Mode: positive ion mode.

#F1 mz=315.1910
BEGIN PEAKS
mass=86.097;height=18 C5H12N+
mass=110.070;height=100
mass=120.080;height=67 C8H10N+
mass=129.102;height=73 C6H13N2O+
mass=136.078;height=12
mass=138.066;height=20 C8H10O2+•
mass=141.065;height=13 C6H9N2O2+
mass=141.084;height=11
mass=155.074;height=12
mass=156.077;height=11
mass=164.117;height=22
mass=167.085;height=11 C13H11+
mass=186.122;height=23
mass=197.128;height=50 C10H17N2O2+
mass=209.138;height=89 C9H21O5+
mass=210.164;height=12
mass=215.147;height=12
mass=227.122;height=12
mass=237.134;height=21
mass=240.129;height=12
mass=253.087;height=11
mass=272.137;height=14 C12H20N2O5+•
END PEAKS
Ion formula probably C15H27N2O5+. A better scan would help confirm this. (p = 0.72). Retention 3.0 min.

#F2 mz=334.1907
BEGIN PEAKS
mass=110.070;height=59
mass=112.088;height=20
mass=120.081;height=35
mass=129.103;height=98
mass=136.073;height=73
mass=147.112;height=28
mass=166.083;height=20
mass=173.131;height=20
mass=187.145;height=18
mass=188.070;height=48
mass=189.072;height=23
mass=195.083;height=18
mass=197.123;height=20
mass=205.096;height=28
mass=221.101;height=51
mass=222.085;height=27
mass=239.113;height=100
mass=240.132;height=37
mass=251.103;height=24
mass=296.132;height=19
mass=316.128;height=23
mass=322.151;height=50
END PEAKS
Small ions: 173.131 C13H17+, 147.112 C6H15N2O2+, 129.103 C6H13N2O+, 120.081 C8H10N+, 110.070 C5H8N3+. Commonly read as 120.081 (phenylalanine immonium), 110.070 (histidine immonium), though other structures fit. No formula scored well. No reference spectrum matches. Retention 3.0 min.

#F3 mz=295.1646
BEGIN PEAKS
mass=84.089;height=3
mass=91.054;height=28 C7H7+
mass=95.063;height=5
mass=103.053;height=6 C8H7+
mass=112.092;height=3
mass=119.049;height=29 C8H7O+
mass=120.052;height=7
mass=120.081;height=9 C8H10N+
mass=123.079;height=3
mass=129.101;height=6
mass=136.075;height=100 C8H10NO+
mass=137.078;height=9
mass=152.083;height=3
mass=214.124;height=3
END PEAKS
[M+H]+ of C15H22N2O4; probably H-Tyr-Leu-OH, CC(C)CC(NC(=O)C(N)Cc1ccc(O)cc1)C(=O)O or a near isomer. Likely class: Carboxylic acids and derivatives. (p = 0.90). Retention 3.1 min.
Candidates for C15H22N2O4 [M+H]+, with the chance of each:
  H-Tyr-Leu-OH, CC(C)CC(NC(=O)C(N)Cc1ccc(O)cc1)C(=O)O: 0.38
  H-Tyr-Ile-OH, CCC(C)C(NC(=O)C(N)Cc1ccc(O)cc1)C(=O)O: 0.09
  something else: 0.53

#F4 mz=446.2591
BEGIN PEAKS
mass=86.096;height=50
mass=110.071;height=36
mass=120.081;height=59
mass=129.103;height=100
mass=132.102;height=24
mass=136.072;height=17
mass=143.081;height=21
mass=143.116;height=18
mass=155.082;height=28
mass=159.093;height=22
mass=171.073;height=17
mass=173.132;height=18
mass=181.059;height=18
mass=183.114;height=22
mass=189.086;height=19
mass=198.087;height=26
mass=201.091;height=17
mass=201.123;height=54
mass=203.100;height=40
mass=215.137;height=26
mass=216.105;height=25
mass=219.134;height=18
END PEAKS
Small ions: 173.132 C13H17+, 143.081 C6H11N2O2+, 132.102 C6H14NO2+, 120.081 C8H10N+, 110.071 C5H8N3+, 86.096 C5H12N+. Commonly read as 120.081 (phenylalanine immonium), 110.071 (histidine immonium), 86.096 (leucine or isoleucine immonium), though other structures fit. No formula scored well. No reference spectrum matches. Retention 3.1 min.

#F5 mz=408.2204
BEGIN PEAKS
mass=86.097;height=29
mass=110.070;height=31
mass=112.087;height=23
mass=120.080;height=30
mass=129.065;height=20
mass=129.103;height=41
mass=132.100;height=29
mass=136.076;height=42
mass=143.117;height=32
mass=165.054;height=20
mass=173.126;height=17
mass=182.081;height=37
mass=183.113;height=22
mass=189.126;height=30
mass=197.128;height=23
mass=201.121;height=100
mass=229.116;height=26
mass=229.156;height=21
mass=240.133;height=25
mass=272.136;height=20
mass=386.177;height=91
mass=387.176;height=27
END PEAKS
Small ions: 143.117 C7H15N2O+, 136.076 C8H10NO+, 120.080 C8H10N+, 110.070 C5H8N3+, 86.097 C5H12N+. Commonly read as 136.076 (tyrosine immonium), 120.080 (phenylalanine immonium), 110.070 (histidine immonium), though other structures fit. No formula scored well. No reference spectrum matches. Retention 3.1 min.

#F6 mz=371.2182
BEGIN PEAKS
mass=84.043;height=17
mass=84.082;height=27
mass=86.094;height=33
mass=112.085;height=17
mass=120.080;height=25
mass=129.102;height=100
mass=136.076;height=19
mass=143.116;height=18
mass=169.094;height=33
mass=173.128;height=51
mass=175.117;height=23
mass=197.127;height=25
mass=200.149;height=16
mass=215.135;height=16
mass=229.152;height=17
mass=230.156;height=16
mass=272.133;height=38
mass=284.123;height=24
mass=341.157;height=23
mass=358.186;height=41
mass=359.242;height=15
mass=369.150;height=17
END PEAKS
Small ions: 173.128 C8H17N2O2+, 129.102 C6H13N2O+, 120.080 C8H10N+. Commonly read as 120.080 (phenylalanine immonium), though other structures fit. No formula scored well. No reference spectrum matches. Retention 3.1 min.

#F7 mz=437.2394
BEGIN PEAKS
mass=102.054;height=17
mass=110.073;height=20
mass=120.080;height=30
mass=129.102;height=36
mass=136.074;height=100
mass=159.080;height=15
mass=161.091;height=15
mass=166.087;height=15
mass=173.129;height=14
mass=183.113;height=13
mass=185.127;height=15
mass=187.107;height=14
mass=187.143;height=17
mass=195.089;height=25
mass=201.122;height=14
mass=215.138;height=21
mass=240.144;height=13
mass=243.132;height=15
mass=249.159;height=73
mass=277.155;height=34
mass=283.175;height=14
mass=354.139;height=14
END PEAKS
Small ions: 129.102 C6H13N2O+, 120.080 C8H10N+. Commonly read as 120.080 (phenylalanine immonium), though other structures fit. No formula scored well. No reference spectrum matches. Retention 3.0 min.

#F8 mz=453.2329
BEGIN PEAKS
mass=110.071;height=18 C5H8N3+
mass=120.082;height=14
mass=129.100;height=10
mass=136.075;height=100 C8H10NO+
mass=137.078;height=12
mass=166.088;height=8
mass=170.057;height=6
mass=173.127;height=48 C8H17N2O2+
mass=181.110;height=9
mass=182.078;height=6
mass=193.096;height=17 C10H13N2O2+
mass=201.124;height=24
mass=209.102;height=21 C8H17O6+
mass=215.138;height=23 C10H19N2O3+
mass=226.123;height=7
mass=229.152;height=24
mass=233.111;height=15
mass=236.094;height=7
mass=253.119;height=42 C12H17N2O4+
mass=254.121;height=7
mass=304.181;height=11 C20H22N3+
mass=435.222;height=6 C21H31N4O6+ (loss of H2O)
END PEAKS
Tentatively CC(C)CC(NC(=O)C(N)CO)C(=O)NC(Cc1ccc(O)cc1)C(=O)NC(C)C(=O)O or a related isomer (C21H32N4O7, [M+H]+). Likely class: Polypeptides. A better scan would help confirm this. (p = 0.52). Retention 3.0 min.
Candidates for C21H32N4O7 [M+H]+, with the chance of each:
  CC(C)CC(NC(=O)C(N)CO)C(=O)NC(Cc1ccc(O)cc1)C(=O)NC(C)C(=O)O: 0.13
  CCC(C)C(NC(=O)C(N)CO)C(=O)NC(Cc1ccc(O)cc1)C(=O)NC(C)C(=O)O (in silico): 0.03
  something else: 0.84

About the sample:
Species: Homo sapiens
Acquired on: maXis
Material: sputum
Clinical group: cystic fibrosis
Extract: ethyl acetate and methanol
Method: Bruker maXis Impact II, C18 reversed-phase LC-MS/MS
Project: Longitudinal CF Sputum Samples
Accession: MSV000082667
